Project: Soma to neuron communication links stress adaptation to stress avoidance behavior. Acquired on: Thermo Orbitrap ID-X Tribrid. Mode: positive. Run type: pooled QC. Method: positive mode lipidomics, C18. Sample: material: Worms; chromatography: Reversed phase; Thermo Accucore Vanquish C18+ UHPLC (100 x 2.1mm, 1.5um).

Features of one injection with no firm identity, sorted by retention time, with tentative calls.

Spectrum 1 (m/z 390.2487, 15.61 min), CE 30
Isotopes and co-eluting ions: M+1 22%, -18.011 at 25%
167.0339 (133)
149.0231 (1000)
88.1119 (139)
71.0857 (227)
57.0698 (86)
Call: Ion formula probably C19H36NO7+. Another ion of the same compound would help confirm this. (p = 0.73).
Peak assignments: 57.0698 = C4H9+; 71.0857 = C5H11+; 88.1119 = C5H14N+; 149.0231 = C8H5O3+; 167.0339 = C8H7O4+

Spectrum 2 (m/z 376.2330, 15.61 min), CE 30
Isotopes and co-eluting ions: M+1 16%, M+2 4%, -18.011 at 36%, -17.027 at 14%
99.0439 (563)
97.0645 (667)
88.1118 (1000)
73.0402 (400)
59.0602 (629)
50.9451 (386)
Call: Ion formula probably C18H34NO7+. A better scan would help confirm this. (p = 0.84).
Peak assignments: 88.1118 = C5H14N+; 97.0645 = C6H9O+; 99.0439 = C5H7O2+

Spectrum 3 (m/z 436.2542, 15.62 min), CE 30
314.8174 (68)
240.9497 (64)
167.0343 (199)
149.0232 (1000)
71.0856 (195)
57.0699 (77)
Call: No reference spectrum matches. Formula: undetermined. Small ions: 71.0856 C5H11+, 57.0699 C4H9+. The spectrum may be mixed.

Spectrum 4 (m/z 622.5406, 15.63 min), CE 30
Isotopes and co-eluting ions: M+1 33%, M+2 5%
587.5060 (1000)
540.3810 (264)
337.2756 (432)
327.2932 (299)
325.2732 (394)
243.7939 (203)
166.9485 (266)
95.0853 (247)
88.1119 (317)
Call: Ion formula probably C38H72NO5+. A better scan would help confirm this.

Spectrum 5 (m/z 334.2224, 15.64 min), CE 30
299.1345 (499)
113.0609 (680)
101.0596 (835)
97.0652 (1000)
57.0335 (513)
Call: The ion is C16H32NO6+. A better scan would help confirm this. (p = 0.91) The spectrum may be mixed.
Peak assignments: 57.0335 = C3H5O+; 97.0652 = C6H9O+; 101.0596 = C5H9O2+

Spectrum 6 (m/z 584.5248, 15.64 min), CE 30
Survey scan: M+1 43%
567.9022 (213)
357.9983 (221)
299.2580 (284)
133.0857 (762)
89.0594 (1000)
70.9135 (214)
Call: C35H70NO5+; most likely C35H66O5 as [M+NH4]+. No structure assigned. Class: Glycerolipids. (p = 0.94).
Peak assignments: 299.2580 = C18H35O3+

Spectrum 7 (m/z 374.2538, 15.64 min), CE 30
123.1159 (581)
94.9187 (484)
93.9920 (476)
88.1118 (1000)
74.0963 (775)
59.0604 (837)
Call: Ion formula probably C19H36NO6+. A better scan would help confirm this. (p = 0.88) The spectrum may be mixed.
Peak assignments: 74.0963 = C4H12N+; 88.1118 = C5H14N+; 93.9920 = C4NO2+; 123.1159 = C9H15+

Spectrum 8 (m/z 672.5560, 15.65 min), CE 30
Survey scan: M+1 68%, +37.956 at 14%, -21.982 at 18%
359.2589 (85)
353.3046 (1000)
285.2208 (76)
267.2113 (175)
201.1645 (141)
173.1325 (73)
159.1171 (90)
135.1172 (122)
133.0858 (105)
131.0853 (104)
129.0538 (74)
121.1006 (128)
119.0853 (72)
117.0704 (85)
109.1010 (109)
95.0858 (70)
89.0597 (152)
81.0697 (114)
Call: Ion formula probably C42H74NO5+.
Peak assignments: 81.0697 = C6H9+; 95.0858 = C7H11+; 109.1010 = C8H13+; 117.0704 = C9H9+; 119.0853 = C9H11+; 121.1006 = C9H13+; 129.0538 = C6H9O3+; 131.0853 = C10H11+; 135.1172 = C10H15+; 159.1171 = C12H15+; 173.1325 = C13H17+; 285.2208 = C20H29O+; 353.3046 = C22H41O3+

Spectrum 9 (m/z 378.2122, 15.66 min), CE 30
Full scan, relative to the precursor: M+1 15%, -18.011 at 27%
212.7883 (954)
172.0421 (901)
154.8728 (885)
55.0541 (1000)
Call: The ion is C17H32NO8+. A better scan would help confirm this. Much of the strong signal is not assigned to this ion.

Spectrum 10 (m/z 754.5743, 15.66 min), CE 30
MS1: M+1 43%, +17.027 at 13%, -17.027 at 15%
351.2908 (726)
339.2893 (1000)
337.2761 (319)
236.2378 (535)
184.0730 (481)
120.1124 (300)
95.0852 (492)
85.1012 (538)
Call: C43H81NO7P+; most likely C43H80NO7P as [M+H]+. No structure assigned. Class: Glycerophospholipids. (p = 0.87).
Peak assignments: 85.1012 = C6H13+; 95.0852 = C7H11+; 184.0730 = C5H15NO4P+; 236.2378 = C16H30N+; 337.2761 = C24H35N+•; 339.2893 = C21H39O3+; 351.2908 = C25H37N+•

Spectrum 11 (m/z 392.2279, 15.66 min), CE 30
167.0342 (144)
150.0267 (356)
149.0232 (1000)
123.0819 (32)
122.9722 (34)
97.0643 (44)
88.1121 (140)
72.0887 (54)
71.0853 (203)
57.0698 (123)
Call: Ion formula probably C18H34NO8+. The call may need more than this one scan. (p = 0.73) The spectrum may be mixed.
Peak assignments: 57.0698 = C4H9+; 71.0853 = C5H11+; 97.0643 = C6H9O+; 149.0232 = C8H5O3+; 167.0342 = C8H7O4+

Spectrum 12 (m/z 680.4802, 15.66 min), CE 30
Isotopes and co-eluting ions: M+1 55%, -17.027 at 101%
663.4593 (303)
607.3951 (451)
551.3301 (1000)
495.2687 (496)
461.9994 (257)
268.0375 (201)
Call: Ion formula probably C42H67NO4P+. A better scan would help confirm this.

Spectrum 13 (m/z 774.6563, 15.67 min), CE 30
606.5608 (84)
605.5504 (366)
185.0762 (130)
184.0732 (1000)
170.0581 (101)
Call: Probably SM 39:1;O2, C44H89N2O6P, as [M+H]+. What was isolated is the M+1 isotope of that ion. (p = 0.82) The spectrum may be mixed.

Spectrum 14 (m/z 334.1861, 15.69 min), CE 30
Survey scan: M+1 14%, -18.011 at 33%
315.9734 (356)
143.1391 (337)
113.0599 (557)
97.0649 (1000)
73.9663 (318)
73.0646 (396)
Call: C15H28NO7+; most likely C15H24O7 as [M+NH4]+. No structure assigned. A better scan would help confirm this. (p = 0.75).
Peak assignments: 73.0646 = C4H9O+; 97.0649 = C6H9O+; 113.0599 = C6H9O2+

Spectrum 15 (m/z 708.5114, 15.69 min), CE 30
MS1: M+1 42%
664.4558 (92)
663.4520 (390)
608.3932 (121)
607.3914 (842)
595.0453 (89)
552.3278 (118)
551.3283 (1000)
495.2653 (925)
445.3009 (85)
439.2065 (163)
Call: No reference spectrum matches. Tentative formulas, best first: C44H71NO4P+ (score 0.46, explains 69%). Neutral losses: C2H7N to 663.4520.

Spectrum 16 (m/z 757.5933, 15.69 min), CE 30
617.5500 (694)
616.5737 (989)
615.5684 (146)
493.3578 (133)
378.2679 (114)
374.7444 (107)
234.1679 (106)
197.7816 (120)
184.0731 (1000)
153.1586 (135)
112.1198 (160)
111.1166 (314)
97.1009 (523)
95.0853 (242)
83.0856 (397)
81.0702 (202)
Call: Ion formula probably C43H83NO7P+. What was isolated is the M+1 isotope of that ion. (p = 0.72)

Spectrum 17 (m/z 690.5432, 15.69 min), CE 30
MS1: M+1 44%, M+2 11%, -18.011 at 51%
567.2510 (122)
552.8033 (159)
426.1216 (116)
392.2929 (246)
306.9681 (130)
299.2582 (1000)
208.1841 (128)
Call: Ion formula probably C38H77NO7P+. (p = 0.78).
Peak assignments: 299.2582 = C18H35O3+

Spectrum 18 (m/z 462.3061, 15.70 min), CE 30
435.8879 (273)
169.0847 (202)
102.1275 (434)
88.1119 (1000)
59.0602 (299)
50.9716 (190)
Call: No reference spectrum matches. Formula: undetermined. Small ions: 102.1275 C6H16N+, 88.1119 C5H14N+, 59.0602 C2H7N2+. The spectrum may be mixed.

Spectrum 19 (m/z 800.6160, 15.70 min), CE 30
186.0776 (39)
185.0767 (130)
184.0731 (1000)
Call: C45H87NO8P+; most likely C45H86NO8P as [M+H]+. No structure assigned. (p = 0.89) The spectrum may be mixed.
Peak assignments: 184.0731 = C5H15NO4P+

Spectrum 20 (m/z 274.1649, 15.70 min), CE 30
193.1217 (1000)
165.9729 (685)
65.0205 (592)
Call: The ion is C13H24NO5+. A better scan would help confirm this. The spectrum may be mixed.

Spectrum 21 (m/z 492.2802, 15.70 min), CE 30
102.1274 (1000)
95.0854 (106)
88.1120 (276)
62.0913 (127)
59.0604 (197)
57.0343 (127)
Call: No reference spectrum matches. Formula: undetermined. Small ions: 102.1274 C6H16N+, 95.0854 C7H11+, 88.1120 C5H14N+, 59.0604 C2H7N2+. The spectrum may be mixed.

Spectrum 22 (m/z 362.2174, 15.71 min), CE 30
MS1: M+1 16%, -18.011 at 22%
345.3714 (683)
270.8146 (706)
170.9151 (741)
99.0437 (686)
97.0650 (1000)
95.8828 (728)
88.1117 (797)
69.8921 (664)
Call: Ion formula probably C17H32NO7+. A better scan would help confirm this. Much of the strong signal is not assigned to this ion.

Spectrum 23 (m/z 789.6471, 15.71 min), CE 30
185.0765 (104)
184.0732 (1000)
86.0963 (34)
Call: Ion formula probably C44H90N2O7P+. (p = 0.78) The spectrum may be mixed.
Peak assignments: 184.0732 = C5H15NO4P+

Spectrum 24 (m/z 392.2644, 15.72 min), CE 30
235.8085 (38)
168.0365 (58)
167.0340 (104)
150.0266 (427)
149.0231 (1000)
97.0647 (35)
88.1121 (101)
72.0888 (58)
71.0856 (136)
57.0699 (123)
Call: Ion formula probably C19H38NO7+. Another ion of the same compound would help confirm this. (p = 0.78) The spectrum may be mixed.
Peak assignments: 57.0699 = C4H9+; 71.0856 = C5H11+; 88.1121 = C5H14N+; 149.0231 = C8H5O3+; 167.0340 = C8H7O4+

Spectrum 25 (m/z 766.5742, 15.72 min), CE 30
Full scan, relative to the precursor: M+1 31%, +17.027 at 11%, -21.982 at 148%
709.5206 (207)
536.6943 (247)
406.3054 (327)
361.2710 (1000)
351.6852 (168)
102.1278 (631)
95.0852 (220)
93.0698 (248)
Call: Ion formula probably C44H81NO7P+.
